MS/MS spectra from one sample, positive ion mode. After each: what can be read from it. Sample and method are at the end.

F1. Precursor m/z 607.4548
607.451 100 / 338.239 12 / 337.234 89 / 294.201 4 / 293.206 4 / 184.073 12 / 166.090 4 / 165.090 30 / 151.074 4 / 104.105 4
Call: Tentative composition C34H64NaO7+. It comes off at 7.6 min.
Annotated peaks: 151.074 C9H11O2+; 165.090 C10H13O2+; 184.073 C9H12O4+•; 337.234 C18H34NaO4+; 607.451 precursor

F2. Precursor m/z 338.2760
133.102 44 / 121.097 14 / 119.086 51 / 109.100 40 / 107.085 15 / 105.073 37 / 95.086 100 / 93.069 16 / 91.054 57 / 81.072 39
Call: Small ions: 121.097 C4H13N2O2+, 109.100 C8H13+, 91.054 C7H7+. No confident formula. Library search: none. It comes off at 7.7 min.

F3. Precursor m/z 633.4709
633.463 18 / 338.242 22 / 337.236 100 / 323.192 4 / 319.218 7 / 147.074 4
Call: Tentative composition C36H66NaO7+. Confidence 0.71. It comes off at 8.0 min.
Ranked candidates for C36H66O7 [M+Na]+: CCCCCC=CCC(O)C(O)CCCCCCCC(=O)OC(CCCCCCCC(=O)O)C(O)CC=CCCCCC (in silico), p=6%; CCCCCC=CCC(O)C(O)CCCCCCCC(=O)OC(CC=CCCCCC)C(O)CCCCCCCC(=O)O (in silico), p=3%; CCCCCCC(O)CC=CCCCCCCC(O)C(=O)OC(CCCCCCC=CCC(O)CCCCCC)C(=O)O (in silico), p=3%; other, p=88%
Annotated peaks: 337.236 C20H33O4+; 633.463 precursor

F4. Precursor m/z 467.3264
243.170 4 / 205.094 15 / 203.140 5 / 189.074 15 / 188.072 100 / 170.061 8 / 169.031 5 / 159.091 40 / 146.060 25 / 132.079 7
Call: Composition C29H43N2O3+; not identified further. This scan alone may not settle the call. It comes off at 8.0 min.

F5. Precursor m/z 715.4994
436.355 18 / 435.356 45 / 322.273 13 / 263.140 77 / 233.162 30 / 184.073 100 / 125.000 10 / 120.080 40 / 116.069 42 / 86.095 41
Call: Tentative composition C38H72N2O8P+. This scan alone may not settle the call. Confidence 0.69. It comes off at 8.2 min.
Annotated peaks: 86.095 C5H12N+; 120.080 C8H10N+; 125.000 C2H6O4P+; 184.073 C5H15NO4P+; 263.140 C12H24O4P+; 322.273 C20H36NO2+; 435.356 C26H47N2O3+; 436.355 C23H51NO4P+

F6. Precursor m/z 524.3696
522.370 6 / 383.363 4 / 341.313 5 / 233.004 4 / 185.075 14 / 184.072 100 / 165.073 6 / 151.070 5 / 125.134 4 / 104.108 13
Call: Composition C26H55NO7P+; not identified further. Likely class: Glycerophospholipids. This scan alone may not settle the call. Confidence 0.97. It comes off at 8.3 min.
Annotated peaks: 184.072 C5H15NO4P+

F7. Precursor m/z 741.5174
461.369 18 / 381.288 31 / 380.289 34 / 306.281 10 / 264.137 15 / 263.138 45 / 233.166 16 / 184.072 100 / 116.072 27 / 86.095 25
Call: C40H74N2O8P+; most likely C40H70NO8P as [M+NH4]+. No structure assigned. This scan alone may not settle the call. Confidence 0.71. It comes off at 8.4 min.
Annotated peaks: 184.072 C9H12O4+•; 263.138 C14H19N2O3+; 264.137 C18H18NO+

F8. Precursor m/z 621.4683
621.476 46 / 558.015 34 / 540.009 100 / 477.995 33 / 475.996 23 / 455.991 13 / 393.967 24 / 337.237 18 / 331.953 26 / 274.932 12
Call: Tentative composition C35H66NaO7+. This scan alone may not settle the call. Some main peaks are unassigned, so the spectrum may be mixed. It comes off at 8.4 min.

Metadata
Source: Mus musculus
MS platform: maXis
Study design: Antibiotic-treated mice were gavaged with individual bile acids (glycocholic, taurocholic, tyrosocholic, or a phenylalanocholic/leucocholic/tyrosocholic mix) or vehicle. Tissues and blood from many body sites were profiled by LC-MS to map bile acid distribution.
Sample metadata: method: C18 reverse phase, ESI positive, maXis Impact HD; treatment: gavage of phenylalanocholic, leucocholic and tyrosocholic acid mix; material: colon; extract: methanol-water (7:3); background: antibiotic treated (ampicillin, vancomycin, neomycin, metronidazole); health: healthy
Project: Antibiotic Mice All Tissue
MassIVE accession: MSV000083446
